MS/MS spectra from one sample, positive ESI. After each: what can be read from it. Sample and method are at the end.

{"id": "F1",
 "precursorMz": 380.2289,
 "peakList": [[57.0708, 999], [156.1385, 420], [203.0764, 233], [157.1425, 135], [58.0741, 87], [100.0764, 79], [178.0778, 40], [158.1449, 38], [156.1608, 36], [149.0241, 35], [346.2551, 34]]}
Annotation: Fragments with one fitting formula: 100.0764 C5H10NO+, 57.0708 C4H9+. Elutes at 2458 s.

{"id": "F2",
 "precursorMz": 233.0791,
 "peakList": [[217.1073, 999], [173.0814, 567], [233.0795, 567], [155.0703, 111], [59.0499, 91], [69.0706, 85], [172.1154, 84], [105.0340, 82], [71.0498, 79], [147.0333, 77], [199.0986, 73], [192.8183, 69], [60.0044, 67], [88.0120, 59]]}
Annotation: Fragments with one fitting formula: 71.0498 C4H7O+, 69.0706 C5H9+, 59.0499 C3H7O+. Elutes at 2461 s.

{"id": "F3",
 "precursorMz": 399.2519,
 "peakList": [[57.0708, 999, "C4H9+ from *CCCC"], [156.1386, 340], [243.0725, 192], [100.0762, 117], [311.2944, 105], [296.2958, 69], [300.1419, 46], [210.0918, 42], [199.0720, 42], [244.0777, 40], [101.0599, 38]]}
Annotation: Likely Tri(butoxyethyl)phosphate, CCCCOCCOP(=O)(OCCOCCCC)OCCOCCCC (C18H39O7P, [M+H]+). Confidence 0.87. Elutes at 2461 s.
Candidates for C18H39O7P [M+H]+, with the chance of each: Tri(butoxyethyl)phosphate, CCCCOCCOP(=O)(OCCOCCCC)OCCOCCCC (0.87) | other (0.13)

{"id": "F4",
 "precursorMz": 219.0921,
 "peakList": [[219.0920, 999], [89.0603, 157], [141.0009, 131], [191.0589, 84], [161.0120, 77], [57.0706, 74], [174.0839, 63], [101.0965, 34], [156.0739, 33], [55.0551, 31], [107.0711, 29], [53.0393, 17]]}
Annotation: Fragments with one fitting formula: 57.0706 C4H9+, 55.0551 C4H7+, 53.0393 C4H5+. Elutes at 2461 s.

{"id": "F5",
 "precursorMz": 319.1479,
 "peakList": [[319.1479, 999, "precursor"], [172.0759, 136, "C11H10NO+"], [84.0813, 69, "C5H10N+ tetrahydropyridinium (piperidine type)"], [185.1148, 59], [157.0887, 41, "C11H11N+•"], [171.1021, 37], [304.1229, 26], [130.1596, 10], [221.0506, 10], [170.0968, 6], [163.8485, 6]]}
Annotation: Likely N,N-dimethyl-5-piperidin-1-ylsulfonylnaphthalen-1-amine, CN(C)c1cccc2c(S(=O)(=O)N3CCCCC3)cccc12 (C17H22N2O2S, [M+H]+). Likely class: Naphthalenes. Confidence 0.72. Elutes at 2462 s.
Candidates for C17H22N2O2S [M+H]+, with the chance of each: N,N-dimethyl-5-piperidin-1-ylsulfonylnaphthalen-1-amine, CN(C)c1cccc2c(S(=O)(=O)N3CCCCC3)cccc12 (0.72) | other (0.28)

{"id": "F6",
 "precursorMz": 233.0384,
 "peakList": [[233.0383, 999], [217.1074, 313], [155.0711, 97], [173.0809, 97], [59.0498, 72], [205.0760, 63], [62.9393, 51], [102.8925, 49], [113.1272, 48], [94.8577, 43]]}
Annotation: No annotation. Elutes at 2463 s.

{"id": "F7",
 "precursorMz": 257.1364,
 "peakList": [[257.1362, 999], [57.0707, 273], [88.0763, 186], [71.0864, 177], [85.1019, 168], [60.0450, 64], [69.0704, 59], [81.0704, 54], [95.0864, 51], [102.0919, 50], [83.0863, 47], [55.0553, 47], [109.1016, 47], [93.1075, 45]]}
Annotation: Fragments with one fitting formula: 102.0919 C5H12NO+, 95.0864 C7H11+, 88.0763 C4H10NO+, 85.1019 C6H13+, 83.0863 C6H11+, 81.0704 C6H9+, 71.0864 C5H11+, 69.0704 C5H9+, 60.0450 C2H6NO+, 57.0707 C4H9+. Elutes at 2463 s.

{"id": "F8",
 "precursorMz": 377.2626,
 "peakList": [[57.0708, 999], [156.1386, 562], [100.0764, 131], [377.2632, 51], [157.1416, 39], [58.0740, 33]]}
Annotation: Formula candidates: C22H37N2OS+ (score 0.79, explains 85%). Top candidate: [M+H]+ of C22H36N2OS. Under C22H37N2OS+: assigned ions: 156.1386 C9H18NO+, 100.0764 C5H10NO+, 57.0708 C4H9+. Elutes at 2463 s.

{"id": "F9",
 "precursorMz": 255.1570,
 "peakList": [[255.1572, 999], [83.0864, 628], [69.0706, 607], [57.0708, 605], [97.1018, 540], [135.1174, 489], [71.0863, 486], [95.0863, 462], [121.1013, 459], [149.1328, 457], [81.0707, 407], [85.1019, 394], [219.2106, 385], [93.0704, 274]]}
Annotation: Fragments with one fitting formula: 97.1018 C7H13+, 85.1019 C6H13+, 83.0864 C6H11+, 71.0863 C5H11+, 69.0706 C5H9+, 57.0708 C4H9+. Elutes at 2464 s.

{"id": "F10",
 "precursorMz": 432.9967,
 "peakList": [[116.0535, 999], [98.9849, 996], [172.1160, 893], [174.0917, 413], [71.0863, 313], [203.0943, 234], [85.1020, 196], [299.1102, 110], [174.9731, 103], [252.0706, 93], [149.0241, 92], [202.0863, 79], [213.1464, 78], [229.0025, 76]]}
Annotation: Fragments with one fitting formula: 85.1020 C6H13+, 71.0863 C5H11+. Elutes at 2464 s.

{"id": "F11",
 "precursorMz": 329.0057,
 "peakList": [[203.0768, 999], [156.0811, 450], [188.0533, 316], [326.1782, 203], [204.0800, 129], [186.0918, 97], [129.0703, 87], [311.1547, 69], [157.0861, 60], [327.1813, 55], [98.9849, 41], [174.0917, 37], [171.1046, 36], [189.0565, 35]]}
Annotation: Unknown. Elutes at 2464 s.

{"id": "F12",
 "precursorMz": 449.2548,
 "peakList": [[369.2979, 999, "C20H42NaO4+ loss of SO3"], [171.0994, 129], [370.2988, 87], [317.2521, 71, "C18H37O2S+"], [130.1590, 60], [259.9145, 57], [339.8096, 55], [86.1052, 51]]}
Annotation: Best ion formula, uncertain: C20H42NaO7S+. Confidence 0.53. Elutes at 2465 s.
Candidates for C20H42O7S [M+Na]+, with the chance of each: 2-[2-(2-tetradecoxyethoxy)ethoxy]ethyl hydrogen sulfate, CCCCCCCCCCCCCCOCCOCCOCCOS(=O)(=O)O (0.43) | other (0.57)

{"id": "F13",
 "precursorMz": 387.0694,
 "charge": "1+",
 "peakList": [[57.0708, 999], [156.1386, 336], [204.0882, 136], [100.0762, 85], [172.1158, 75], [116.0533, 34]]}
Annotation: Formula candidates: C15H19N2O6S2+ (score 0.17, explains 78%). Fragments with one fitting formula: 100.0762 C5H10NO+, 57.0708 C4H9+. Elutes at 2466 s.

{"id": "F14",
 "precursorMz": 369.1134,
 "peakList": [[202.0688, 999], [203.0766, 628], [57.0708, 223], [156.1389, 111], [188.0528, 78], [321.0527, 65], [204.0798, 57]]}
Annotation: Fragments with one fitting formula: 156.1389 C9H18NO+, 57.0708 C4H9+. Elutes at 2466 s.

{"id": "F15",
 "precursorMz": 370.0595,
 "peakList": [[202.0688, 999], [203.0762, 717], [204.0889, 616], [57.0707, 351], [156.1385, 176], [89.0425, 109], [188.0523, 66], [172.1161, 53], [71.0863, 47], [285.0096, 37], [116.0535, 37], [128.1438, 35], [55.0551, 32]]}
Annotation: Best ion formula, uncertain: C19H17N2S3+. The selected precursor is its M+1 isotope peak. Elutes at 2466 s.

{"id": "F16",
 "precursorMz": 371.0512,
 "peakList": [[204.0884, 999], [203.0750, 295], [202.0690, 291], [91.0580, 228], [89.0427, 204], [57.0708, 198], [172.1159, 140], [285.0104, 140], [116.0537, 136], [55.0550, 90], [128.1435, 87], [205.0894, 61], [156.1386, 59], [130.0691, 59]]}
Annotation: Fragments with one fitting formula: 128.1435 C8H18N+, 57.0708 C4H9+, 55.0550 C4H7+. Elutes at 2467 s.

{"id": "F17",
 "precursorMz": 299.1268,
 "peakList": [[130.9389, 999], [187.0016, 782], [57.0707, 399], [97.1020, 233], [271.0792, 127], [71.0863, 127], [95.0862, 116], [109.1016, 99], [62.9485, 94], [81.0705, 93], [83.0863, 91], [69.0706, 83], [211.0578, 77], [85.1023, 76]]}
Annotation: Fragments with one fitting formula: 109.1016 C8H13+, 97.1020 C7H13+, 95.0862 C7H11+, 85.1023 C6H13+, 83.0863 C6H11+, 81.0705 C6H9+, 71.0863 C5H11+, 69.0706 C5H9+, 57.0707 C4H9+. Elutes at 2467 s.

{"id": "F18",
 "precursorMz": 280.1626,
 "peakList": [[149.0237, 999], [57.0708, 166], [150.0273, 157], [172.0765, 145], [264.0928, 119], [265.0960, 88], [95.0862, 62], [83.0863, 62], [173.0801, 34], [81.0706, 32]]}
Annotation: C16H23O4+; most likely C16H22O4 as [M+H]+. No structure assigned. Likely class: Benzene and substituted derivatives. The selected precursor is its M+1 isotope peak. Confidence 0.88. Elutes at 2468 s.

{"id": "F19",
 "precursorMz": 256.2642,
 "peakList": [[256.2640, 999, "precursor"], [57.0708, 64, "C4H9+"], [97.1018, 39, "C7H13+"], [85.1017, 19, "C6H13+"], [83.0861, 17, "C6H11+"], [71.0863, 16, "C5H11+"], [88.0762, 15, "C4H10NO+"], [102.0921, 14, "C5H12NO+"], [95.0861, 12, "C7H11+"], [60.0452, 12, "C2H6NO+"], [121.1020, 12, "C9H13+"], [69.0707, 11, "C5H9+"], [81.0706, 11, "C6H9+"], [125.0967, 11, "C8H13O+"]]}
Annotation: C16H34NO+; most likely C16H33NO as [M+H]+. No structure assigned. Likely class: Fatty Acyls. Confidence 0.88. Elutes at 2469 s.
Candidates for C16H33NO [M+H]+, with the chance of each: Palmitamide, CCCCCCCCCCCCCCCC(N)=O (0.48) | other (0.52)

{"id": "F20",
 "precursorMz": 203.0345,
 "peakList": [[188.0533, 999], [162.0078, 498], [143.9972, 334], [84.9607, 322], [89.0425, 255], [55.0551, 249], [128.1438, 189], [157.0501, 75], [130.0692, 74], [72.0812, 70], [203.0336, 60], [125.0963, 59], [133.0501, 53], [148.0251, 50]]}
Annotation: Unassigned. Elutes at 2470 s.

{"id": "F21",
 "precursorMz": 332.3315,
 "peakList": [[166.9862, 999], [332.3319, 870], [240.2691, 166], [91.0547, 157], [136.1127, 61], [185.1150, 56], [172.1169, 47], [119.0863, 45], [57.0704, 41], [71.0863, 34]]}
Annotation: The ion is C23H42N+. Elutes at 2471 s.

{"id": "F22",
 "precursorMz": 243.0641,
 "peakList": [[130.9389, 999, "H4O2PS2+"], [187.0015, 318, "C4H12O2PS2+ loss of C4H8"], [57.0708, 215], [226.1804, 39], [83.0861, 30]]}
Annotation: C8H20O2PS2+; most likely C8H19O2PS2 as [M+H]+. No structure assigned. Confidence 0.74. Elutes at 2473 s.
Candidates for C8H19O2PS2 [M+H]+, with the chance of each: CC(C)COP(=S)(S)OCC(C)C (0.12) | bis(butan-2-ylsulfanyl)phosphinic acid, CCC(C)SP(=O)(O)SC(C)CC (0.03) | other (0.85)

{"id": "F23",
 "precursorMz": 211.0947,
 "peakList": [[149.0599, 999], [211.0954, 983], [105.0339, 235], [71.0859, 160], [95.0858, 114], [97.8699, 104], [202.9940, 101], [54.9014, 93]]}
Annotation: Formula candidates: C9H16NaO4+ (score 0.10, explains 70%). Fragments with one fitting formula: 95.0858 C7H11+, 71.0859 C5H11+. Elutes at 2474 s.

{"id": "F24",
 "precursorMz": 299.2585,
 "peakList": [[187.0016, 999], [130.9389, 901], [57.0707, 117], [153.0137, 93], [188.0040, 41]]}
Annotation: Best ion formula, uncertain: C18H35O3+. This spectrum alone may not be enough to confirm it. Much of the strong signal is not assigned to this ion. Elutes at 2475 s.

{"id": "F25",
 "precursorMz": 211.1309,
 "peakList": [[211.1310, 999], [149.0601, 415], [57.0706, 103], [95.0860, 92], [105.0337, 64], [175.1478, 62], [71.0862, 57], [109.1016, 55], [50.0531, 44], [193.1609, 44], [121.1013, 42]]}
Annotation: Best ion formula, uncertain: C10H20NaO3+. This spectrum alone may not be enough to confirm it. Elutes at 2476 s.

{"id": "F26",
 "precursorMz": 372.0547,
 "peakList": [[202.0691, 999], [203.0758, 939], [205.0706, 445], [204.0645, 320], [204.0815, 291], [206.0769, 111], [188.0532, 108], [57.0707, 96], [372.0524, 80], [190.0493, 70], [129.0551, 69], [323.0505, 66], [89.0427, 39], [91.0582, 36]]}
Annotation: Fragments with one fitting formula: 129.0551 C6H9O3+, 57.0707 C4H9+. Elutes at 2477 s.

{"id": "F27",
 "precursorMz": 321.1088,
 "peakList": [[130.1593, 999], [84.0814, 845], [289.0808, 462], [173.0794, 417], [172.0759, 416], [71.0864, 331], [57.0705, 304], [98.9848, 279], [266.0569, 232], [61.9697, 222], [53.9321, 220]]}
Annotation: Fragments with one fitting formula: 84.0814 C5H10N+, 71.0864 C5H11+, 57.0705 C4H9+. Elutes at 2478 s.

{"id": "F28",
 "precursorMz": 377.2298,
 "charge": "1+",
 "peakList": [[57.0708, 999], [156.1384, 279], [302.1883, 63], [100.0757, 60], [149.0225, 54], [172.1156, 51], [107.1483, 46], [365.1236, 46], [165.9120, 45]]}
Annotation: Fragments with one fitting formula: 57.0708 C4H9+. Elutes at 2478 s.

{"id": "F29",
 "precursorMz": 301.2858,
 "peakList": [[240.2328, 999, "C15H30NO+ loss of C2H7NO"], [188.9969, 458], [132.9350, 376], [241.2353, 79], [57.0707, 65, "C4H9+"], [165.9783, 41], [75.8725, 36]]}
Annotation: Best ion formula, uncertain: C17H37N2O2+. Confidence 0.63. Elutes at 2479 s.
Candidates for C17H36N2O2 [M+H]+, with the chance of each: lauramidopropyl dimethylamine oxide, CCCCCCCCCCCC(=O)NCCC[N+](C)(C)[O-] (0.43) | other (0.57)

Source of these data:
Source given for the study: environmental samples
Study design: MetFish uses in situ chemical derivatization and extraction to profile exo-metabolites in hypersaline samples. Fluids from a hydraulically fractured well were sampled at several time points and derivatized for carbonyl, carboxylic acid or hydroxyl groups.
Material: fracking fluid
Method: amino acid targeted analysis
Study: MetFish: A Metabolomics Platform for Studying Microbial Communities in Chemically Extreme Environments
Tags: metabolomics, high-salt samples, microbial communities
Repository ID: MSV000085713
